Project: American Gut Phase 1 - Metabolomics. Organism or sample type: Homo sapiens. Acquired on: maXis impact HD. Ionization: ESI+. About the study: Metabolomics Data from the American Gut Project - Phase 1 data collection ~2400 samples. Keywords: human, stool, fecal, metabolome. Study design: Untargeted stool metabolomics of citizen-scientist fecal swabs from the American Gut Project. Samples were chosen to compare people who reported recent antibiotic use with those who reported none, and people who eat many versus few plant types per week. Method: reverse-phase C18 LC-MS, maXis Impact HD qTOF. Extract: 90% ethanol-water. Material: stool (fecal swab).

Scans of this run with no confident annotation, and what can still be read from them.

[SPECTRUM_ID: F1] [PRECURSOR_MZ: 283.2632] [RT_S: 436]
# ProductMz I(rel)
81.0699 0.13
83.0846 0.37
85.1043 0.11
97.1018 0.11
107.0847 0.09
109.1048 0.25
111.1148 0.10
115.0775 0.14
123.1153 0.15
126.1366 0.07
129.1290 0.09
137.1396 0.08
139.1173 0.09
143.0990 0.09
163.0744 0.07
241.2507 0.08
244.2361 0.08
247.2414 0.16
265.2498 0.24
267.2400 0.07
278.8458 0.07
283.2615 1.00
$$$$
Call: The ion is C18H35O2+.

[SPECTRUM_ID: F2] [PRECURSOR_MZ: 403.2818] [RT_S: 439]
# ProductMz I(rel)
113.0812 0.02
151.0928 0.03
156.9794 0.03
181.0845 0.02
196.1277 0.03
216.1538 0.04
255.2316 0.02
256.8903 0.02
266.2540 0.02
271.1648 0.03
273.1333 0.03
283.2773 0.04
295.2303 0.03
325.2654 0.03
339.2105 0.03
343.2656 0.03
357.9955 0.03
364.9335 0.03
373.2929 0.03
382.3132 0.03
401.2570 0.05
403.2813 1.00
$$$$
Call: Tentative composition C23H40NaO4+. Another ion of the same compound would help confirm this.

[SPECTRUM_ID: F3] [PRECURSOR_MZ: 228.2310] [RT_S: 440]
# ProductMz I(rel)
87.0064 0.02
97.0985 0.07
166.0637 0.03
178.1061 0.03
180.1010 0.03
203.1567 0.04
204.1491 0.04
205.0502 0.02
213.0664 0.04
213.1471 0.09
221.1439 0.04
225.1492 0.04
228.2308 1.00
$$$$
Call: Tentative composition C14H30NO+. A better scan would help confirm this.

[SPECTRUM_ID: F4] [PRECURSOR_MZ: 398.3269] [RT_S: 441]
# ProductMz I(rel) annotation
83.0855 0.08 C6H11+
113.0588 0.18 C6H9O2+
121.1027 0.18
131.0884 0.07
137.0975 0.09
147.1177 0.08
149.1329 0.13 C11H17+
201.1731 0.09
212.1429 0.08 C15H18N+
249.1309 0.11
285.2504 0.11
298.1168 0.08
299.1658 0.17
303.2673 1.00 C21H35O+ (loss of C2H9NO3)
304.2668 0.10
305.2774 0.10
311.2947 0.08 C20H39O2+ (loss of C3H5NO2)
321.2833 0.45
359.2411 0.09
368.2786 0.08 C21H38NO4+ (loss of C2H6)
379.3341 0.09
381.3096 0.08
$$$$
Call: Tentative composition C23H44NO4+. Confidence 0.84.

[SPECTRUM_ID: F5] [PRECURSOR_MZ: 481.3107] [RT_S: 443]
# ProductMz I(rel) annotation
83.0880 0.05
89.0588 0.08
95.0862 0.06 C7H11+
97.0664 0.06
116.0712 0.04
132.0728 0.04
133.0842 0.13
158.0810 0.03
171.1406 0.04
177.1104 0.04
194.1222 0.03
213.1100 0.03
239.2407 0.05
283.2631 1.00 C18H35O2+
284.2661 0.17
419.3189 0.04
433.3375 0.04
470.3229 0.06
478.3082 0.08
478.8017 0.08
479.2882 0.04
481.3103 0.49 precursor
$$$$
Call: Tentative composition C25H46NaO7+. The call may need more than this one scan. Confidence 0.54.

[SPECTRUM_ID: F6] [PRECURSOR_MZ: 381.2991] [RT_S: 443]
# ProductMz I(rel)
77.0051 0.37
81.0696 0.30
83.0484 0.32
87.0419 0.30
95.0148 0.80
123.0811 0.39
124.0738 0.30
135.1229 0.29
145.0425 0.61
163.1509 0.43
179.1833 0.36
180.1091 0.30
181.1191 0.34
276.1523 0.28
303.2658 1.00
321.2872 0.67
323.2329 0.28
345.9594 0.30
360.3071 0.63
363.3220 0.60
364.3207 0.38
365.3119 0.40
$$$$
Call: Tentative composition C23H41O4+. A better scan would help confirm this.

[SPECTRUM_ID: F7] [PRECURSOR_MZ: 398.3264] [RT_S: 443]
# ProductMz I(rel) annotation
81.0329 0.08 C5H5O+
81.0685 0.05
91.0547 0.05 C7H7+
93.0708 0.04
97.0990 0.08
121.1026 0.07
123.1132 0.04
133.1005 0.04
135.1168 0.05 C10H15+
137.1326 0.06 C10H17+
149.1292 0.05
219.1666 0.04
263.2423 0.05
285.2605 0.07
303.2235 0.04
303.2692 1.00 C21H35O+ (loss of C2H9NO3)
304.2711 0.24
321.2782 0.66 C21H37O2+ (loss of C2H7NO2)
322.2818 0.21
355.2886 0.04
379.3102 0.05
396.3476 0.05
$$$$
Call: Tentative composition C23H44NO4+. A better scan would help confirm this. Confidence 0.82.

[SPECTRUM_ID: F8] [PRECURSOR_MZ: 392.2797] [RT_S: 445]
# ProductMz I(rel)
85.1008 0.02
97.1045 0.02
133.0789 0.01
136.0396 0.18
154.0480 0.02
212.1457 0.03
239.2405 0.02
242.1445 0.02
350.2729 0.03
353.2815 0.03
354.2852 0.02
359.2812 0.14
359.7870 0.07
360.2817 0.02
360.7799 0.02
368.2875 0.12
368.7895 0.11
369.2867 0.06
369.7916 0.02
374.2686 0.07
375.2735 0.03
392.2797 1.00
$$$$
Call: The ion is C23H38NO4+.

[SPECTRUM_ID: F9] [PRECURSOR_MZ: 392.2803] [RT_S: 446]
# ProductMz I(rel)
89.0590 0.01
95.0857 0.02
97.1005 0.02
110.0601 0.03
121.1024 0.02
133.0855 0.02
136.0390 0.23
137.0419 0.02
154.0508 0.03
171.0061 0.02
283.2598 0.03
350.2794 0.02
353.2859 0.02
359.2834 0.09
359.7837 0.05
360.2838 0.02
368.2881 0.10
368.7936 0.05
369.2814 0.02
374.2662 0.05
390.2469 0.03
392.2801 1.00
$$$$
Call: Likely formula C23H37NO4 ([M+H]+, ion C23H38NO4+).

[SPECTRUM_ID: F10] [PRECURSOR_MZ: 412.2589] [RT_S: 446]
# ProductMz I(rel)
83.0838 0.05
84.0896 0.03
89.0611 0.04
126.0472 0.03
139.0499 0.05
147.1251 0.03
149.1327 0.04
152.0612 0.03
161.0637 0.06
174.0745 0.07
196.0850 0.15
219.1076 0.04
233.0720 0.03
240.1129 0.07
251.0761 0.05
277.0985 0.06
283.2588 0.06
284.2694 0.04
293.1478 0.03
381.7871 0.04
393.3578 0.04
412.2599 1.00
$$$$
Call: Fragments with one fitting formula: 149.1327 C11H17+, 139.0499 C6H7N2O2+. Formula: undetermined. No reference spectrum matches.

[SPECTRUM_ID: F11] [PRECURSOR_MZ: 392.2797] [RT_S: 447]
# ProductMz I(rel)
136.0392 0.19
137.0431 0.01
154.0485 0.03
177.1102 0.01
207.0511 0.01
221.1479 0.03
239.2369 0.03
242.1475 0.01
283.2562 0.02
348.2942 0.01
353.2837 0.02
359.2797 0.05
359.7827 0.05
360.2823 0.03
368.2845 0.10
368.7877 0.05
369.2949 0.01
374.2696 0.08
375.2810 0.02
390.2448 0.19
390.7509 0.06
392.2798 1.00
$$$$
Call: The ion is C23H38NO4+. A better scan would help confirm this.

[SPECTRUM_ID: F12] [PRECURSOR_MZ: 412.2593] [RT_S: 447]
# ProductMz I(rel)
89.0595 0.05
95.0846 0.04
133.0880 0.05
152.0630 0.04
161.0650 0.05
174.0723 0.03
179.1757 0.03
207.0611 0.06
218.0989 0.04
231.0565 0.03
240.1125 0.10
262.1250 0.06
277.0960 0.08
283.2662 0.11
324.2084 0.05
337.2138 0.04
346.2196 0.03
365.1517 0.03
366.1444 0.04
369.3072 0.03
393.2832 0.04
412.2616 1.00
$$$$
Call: Fragments with one fitting formula: 95.0846 C7H11+, 89.0595 C4H9O2+. Commonly read as 89.0595 (polyethylene glycol unit), though other structures fit. Formula: undetermined. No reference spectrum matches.

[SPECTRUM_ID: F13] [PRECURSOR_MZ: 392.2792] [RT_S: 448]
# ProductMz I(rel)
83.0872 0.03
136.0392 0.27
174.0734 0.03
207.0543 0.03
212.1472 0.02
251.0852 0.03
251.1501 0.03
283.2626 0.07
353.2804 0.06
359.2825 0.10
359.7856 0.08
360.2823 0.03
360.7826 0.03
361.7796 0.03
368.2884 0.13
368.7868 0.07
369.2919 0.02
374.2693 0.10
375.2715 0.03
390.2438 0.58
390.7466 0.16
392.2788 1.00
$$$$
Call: The ion is C23H38NO4+. A better scan would help confirm this.

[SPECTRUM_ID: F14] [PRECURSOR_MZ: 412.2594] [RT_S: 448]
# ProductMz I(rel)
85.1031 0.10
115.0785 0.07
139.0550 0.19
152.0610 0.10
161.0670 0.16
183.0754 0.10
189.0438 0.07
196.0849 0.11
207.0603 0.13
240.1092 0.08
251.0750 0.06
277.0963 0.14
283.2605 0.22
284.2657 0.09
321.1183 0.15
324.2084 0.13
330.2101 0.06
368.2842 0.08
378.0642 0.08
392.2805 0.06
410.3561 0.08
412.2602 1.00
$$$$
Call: Fragments with one fitting formula: 139.0550 C11H7+. Formula: undetermined. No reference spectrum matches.

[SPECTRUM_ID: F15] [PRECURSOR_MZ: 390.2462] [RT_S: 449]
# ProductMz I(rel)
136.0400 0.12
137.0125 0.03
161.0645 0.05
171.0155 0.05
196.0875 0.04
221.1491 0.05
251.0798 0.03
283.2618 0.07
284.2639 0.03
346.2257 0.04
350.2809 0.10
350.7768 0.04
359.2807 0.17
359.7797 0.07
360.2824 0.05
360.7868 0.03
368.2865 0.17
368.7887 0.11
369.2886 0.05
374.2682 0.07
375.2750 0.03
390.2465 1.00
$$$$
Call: Tentative composition C23H36NO2S+. A better scan would help confirm this.
